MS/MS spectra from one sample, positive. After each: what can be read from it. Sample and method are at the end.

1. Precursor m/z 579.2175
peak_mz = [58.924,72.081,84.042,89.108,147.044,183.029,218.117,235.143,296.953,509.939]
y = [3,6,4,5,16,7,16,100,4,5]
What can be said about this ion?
Best ion formula, uncertain: C27H35N2O12+. This ion alone may not settle the call. Estimated probability 0.52. Observed at 3.5 min.
Peaks: m/z 72.081 C4H10N+; m/z 89.108 C4H13N2+; m/z 147.044 C9H7O2+; m/z 183.029 C8H7O5+; m/z 218.117 C13H16NO2+; m/z 235.143 C13H19N2O2+

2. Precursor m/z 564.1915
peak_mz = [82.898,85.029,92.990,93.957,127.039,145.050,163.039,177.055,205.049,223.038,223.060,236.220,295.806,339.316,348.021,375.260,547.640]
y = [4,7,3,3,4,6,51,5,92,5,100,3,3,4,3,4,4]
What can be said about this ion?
Likely formula C23H30O15 ([M+NH4]+, ion C23H34NO15+). Estimated probability 0.73. Observed at 3.7 min.
Peaks: m/z 85.029 C4H5O2+; m/z 127.039 C6H7O3+; m/z 145.050 C6H9O4+; m/z 163.039 C9H7O3+; m/z 177.055 C10H9O3+; m/z 205.049 C11H9O4+; m/z 223.060 C11H11O5+

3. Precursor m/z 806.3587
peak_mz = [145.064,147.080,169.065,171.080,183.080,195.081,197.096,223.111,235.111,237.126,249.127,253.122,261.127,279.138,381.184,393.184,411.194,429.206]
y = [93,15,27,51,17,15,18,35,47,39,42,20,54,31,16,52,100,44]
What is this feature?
Best ion formula, uncertain: C40H56NO16+. Estimated probability 0.82. Observed at 3.8 min.
Peaks: m/z 145.064 C10H9O+; m/z 147.080 C10H11O+; m/z 169.065 C12H9O+; m/z 171.080 C12H11O+; m/z 183.080 C13H11O+; m/z 195.081 C14H11O+; m/z 197.096 C14H13O+; m/z 223.111 C16H15O+; m/z 235.111 C17H15O+; m/z 249.127 C18H17O+; m/z 253.122 C17H17O2+; m/z 261.127 C19H17O+; m/z 279.138 C19H19O2+; m/z 393.184 C28H25O2+; m/z 429.206 C28H29O4+

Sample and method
Source: Citrus limonia
Acquired on: Orbitrap Fusion
Sample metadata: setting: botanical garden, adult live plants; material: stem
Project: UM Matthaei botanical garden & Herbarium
